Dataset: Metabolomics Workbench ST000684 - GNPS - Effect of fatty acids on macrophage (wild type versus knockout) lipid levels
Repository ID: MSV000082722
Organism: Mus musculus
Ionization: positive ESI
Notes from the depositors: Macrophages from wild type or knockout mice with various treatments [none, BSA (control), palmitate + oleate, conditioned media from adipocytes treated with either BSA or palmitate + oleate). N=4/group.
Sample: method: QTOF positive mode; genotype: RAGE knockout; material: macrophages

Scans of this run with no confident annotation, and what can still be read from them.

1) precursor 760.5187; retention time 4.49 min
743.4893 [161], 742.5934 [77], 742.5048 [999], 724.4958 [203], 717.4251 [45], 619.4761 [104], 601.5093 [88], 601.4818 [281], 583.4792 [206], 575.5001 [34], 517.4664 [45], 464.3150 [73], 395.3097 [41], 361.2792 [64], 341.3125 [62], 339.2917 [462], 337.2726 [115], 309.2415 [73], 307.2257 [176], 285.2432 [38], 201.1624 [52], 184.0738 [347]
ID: Mass differences fit NH3 to 743.4893, H2O to 742.5048, 2 H2O to 724.4958. No formula scored well. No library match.

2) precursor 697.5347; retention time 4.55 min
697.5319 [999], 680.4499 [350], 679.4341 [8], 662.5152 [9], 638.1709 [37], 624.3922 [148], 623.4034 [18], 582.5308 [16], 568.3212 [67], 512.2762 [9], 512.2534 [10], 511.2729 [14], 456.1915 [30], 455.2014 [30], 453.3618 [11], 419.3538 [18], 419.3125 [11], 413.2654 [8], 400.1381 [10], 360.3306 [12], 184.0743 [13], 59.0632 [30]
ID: Ion formula C39H73N2O8+; adduct and structure open. This ion alone may not settle the call.

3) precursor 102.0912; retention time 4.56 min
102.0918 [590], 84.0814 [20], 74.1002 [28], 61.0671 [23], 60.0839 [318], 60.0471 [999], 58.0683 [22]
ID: Ion formula probably C5H12NO+.

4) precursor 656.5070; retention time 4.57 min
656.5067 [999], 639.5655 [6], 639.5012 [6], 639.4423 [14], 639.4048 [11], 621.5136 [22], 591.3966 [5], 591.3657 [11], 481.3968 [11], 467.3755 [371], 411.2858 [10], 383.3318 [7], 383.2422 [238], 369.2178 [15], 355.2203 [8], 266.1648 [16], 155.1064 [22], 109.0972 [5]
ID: Ion formula probably C37H70NO8+.
Peaks:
  m/z 656.5067 C37H70NO8+ precursor
  m/z 467.3755 C28H51O5+
  m/z 383.2422 C21H35O6+
  m/z 155.1064 C9H15O2+

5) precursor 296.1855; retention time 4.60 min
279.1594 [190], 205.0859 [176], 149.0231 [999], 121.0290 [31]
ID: Likely Dibutyl phthalate, CCCCOC(=O)c1ccccc1C(=O)OCCCC or a close isomer (C16H22O4, [M+NH4]+).
Chance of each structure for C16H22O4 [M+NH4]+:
  0.45 Dibutyl phthalate, CCCCOC(=O)c1ccccc1C(=O)OCCCC
  0.03 Diisobutyl phthalate, CC(C)COC(=O)c1ccccc1C(=O)OCC(C)C
  0.52 something else
Peaks:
  m/z 279.1594 C16H23O4+ loss of NH3
  m/z 149.0231 C8H5O3+

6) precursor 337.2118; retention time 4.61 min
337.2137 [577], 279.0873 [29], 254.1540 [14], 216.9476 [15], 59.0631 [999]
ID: Ion formula probably C18H29N2O4+. This ion alone may not settle the call. Some main peaks are unassigned, so the spectrum may be mixed.

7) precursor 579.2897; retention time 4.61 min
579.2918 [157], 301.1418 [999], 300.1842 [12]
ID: Ion formula probably C32H44NaO8+.

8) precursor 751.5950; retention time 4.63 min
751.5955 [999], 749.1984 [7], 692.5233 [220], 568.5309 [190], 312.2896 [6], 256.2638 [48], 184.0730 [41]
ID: A weak lead: SM 35:0;O4, C40H83N2O8P, [M+H]+.
Peaks:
  m/z 751.5955 C40H84N2O8P+ precursor
  m/z 692.5233 C37H75NO8P+ loss of C3H9N
  m/z 568.5309 C35H70NO4+
  m/z 256.2638 C16H34NO+
  m/z 184.0730 C5H15NO4P+

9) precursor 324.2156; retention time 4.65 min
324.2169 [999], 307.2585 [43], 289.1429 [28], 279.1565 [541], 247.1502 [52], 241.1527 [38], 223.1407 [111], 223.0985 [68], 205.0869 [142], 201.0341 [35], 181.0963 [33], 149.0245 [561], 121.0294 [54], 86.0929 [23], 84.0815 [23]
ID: Ion formula probably C18H30NO4+. This scan alone may not settle the call.

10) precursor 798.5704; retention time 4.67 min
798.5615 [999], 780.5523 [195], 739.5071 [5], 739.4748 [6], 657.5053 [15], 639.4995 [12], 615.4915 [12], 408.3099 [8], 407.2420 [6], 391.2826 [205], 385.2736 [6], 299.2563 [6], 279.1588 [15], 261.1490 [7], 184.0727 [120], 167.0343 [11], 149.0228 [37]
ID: Ion C44H81NO9P+, likely [M+H]+ of C44H80NO9P; structure open. Class: Glycerophospholipids. This scan alone may not settle the call.
Peaks:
  m/z 798.5615 C44H81NO9P+ precursor
  m/z 780.5523 C44H79NO8P+ loss of H2O
  m/z 615.4915 C39H68O3P+
  m/z 391.2826 C24H39O4+
  m/z 279.1588 C16H23O4+
  m/z 184.0727 C5H15NO4P+
  m/z 167.0343 C8H7O4+
  m/z 149.0228 C8H5O3+

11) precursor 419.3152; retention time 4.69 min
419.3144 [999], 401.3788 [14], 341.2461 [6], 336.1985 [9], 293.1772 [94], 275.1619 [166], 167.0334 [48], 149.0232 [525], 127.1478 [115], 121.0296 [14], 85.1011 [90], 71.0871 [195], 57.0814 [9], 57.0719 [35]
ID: Ion formula probably C26H43O4+. The call may need more than this one scan.
Peaks:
  m/z 419.3144 C26H43O4+ precursor
  m/z 167.0334 C8H7O4+
  m/z 149.0232 C8H5O3+
  m/z 127.1478 C9H19+
  m/z 85.1011 C6H13+

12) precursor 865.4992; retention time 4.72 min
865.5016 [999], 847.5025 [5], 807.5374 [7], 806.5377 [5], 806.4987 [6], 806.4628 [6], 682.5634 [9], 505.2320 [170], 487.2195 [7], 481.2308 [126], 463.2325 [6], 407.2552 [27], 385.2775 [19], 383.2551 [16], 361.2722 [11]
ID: Ion formula probably C48H75NaO10P+.
Peaks:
  m/z 865.5016 C48H75NaO10P+ precursor
  m/z 487.2195 C25H37NaO6P+
  m/z 481.2308 C23H39NaO7P+

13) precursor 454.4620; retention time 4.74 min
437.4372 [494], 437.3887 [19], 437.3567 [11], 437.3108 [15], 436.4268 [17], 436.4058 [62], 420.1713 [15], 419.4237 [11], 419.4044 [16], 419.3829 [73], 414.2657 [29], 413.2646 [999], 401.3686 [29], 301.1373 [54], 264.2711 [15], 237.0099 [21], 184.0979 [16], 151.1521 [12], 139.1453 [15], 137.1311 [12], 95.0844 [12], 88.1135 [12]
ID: Ion formula probably C29H60NO2+. Some main peaks are unassigned, so the spectrum may be mixed.

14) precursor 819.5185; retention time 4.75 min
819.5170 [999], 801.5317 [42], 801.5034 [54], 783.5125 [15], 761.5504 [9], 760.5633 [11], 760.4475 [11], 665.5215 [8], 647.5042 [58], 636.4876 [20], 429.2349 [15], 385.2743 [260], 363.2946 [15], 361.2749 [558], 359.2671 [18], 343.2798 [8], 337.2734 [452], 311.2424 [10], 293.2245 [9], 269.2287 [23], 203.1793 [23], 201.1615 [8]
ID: Ion C46H76O10P+, likely [M+H]+ of C46H75O10P; structure open.
Peaks:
  m/z 819.5170 C46H76O10P+ precursor
  m/z 801.5034 C46H74O9P+ loss of H2O
  m/z 385.2743 C25H37O3+
  m/z 361.2749 C23H37O3+
  m/z 337.2734 C21H37O3+
  m/z 203.1793 C15H23+

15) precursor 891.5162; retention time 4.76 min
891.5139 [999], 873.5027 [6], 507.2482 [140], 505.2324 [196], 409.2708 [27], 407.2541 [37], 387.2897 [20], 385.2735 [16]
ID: Ion formula probably C50H77NaO10P+.
Peaks:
  m/z 891.5139 C50H77NaO10P+ precursor
  m/z 387.2897 C25H39O3+

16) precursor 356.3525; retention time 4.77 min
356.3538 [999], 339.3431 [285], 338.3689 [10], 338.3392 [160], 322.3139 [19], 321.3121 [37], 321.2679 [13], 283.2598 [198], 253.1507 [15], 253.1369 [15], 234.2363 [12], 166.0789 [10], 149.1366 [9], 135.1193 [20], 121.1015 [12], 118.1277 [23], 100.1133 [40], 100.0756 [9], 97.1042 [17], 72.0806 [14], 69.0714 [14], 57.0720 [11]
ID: Ion formula probably C22H46NO2+. The call may need more than this one scan.

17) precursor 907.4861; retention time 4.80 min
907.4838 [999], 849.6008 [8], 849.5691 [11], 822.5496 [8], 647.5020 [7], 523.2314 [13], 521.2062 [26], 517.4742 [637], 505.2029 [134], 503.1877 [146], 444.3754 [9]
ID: Ion formula probably C50H77KO10P+.

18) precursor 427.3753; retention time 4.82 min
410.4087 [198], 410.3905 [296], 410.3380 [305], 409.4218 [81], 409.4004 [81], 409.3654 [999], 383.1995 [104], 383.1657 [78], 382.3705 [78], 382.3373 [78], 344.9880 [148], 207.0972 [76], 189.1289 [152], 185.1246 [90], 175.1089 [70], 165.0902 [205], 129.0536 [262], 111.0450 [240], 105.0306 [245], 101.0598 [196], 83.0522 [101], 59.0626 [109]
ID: Mass differences fit H2O to 409.3654. Small ions: 111.0450 C6H7O2+. No formula scored well. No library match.

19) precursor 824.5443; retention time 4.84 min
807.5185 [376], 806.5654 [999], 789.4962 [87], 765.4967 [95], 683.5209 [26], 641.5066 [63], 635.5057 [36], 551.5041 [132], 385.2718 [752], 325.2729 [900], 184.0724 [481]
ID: Ion formula probably C45H79NO10P+.
Peaks:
  m/z 807.5185 C45H76O10P+ loss of NH3
  m/z 641.5066 C41H70O3P+
  m/z 551.5041 C35H67O4+
  m/z 325.2729 C20H37O3+
  m/z 184.0724 C5H15NO4P+

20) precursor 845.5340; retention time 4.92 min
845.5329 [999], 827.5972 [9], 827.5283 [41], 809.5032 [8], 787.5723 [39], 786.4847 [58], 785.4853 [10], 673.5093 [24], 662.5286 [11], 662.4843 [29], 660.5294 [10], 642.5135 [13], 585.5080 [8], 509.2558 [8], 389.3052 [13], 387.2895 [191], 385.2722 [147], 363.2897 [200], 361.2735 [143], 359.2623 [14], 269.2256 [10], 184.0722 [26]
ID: Ion formula probably C48H78O10P+.
Peaks:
  m/z 845.5329 C48H78O10P+ precursor
  m/z 786.4847 C45H71O9P+•
  m/z 585.5080 C35H69O6+
  m/z 509.2558 C30H37O7+
  m/z 389.3052 C25H41O3+
  m/z 387.2895 C25H39O3+
  m/z 363.2897 C23H39O3+
  m/z 361.2735 C23H37O3+
  m/z 269.2256 C20H29+
  m/z 184.0722 C9H12O4+•

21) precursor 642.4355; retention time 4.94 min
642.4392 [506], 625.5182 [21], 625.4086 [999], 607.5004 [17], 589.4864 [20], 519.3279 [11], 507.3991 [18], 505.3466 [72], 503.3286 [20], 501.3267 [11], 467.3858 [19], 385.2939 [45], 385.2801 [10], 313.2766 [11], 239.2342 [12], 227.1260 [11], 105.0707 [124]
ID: Ion formula probably C38H60NO7+.
Chance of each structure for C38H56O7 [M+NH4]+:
  0.10 CCCCCCCCCCCCCCCC(=O)OCC(O)C1OC(c2ccc(C)cc2)OC2COC(c3ccc(C)cc3)OC21 (in silico)
  0.90 something else
Peaks:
  m/z 642.4392 C38H60NO7+ precursor
  m/z 625.4086 C38H57O7+ loss of NH3
  m/z 385.2939 C22H41O5+
  m/z 105.0707 C8H9+

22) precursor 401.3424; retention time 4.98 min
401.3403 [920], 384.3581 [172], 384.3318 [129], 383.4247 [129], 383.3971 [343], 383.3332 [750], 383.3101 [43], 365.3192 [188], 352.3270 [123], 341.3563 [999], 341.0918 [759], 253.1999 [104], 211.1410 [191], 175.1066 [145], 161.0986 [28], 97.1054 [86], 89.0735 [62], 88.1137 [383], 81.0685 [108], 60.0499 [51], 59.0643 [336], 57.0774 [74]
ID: Ion C27H45O2+, likely [M+H]+ of C27H44O2; structure open.
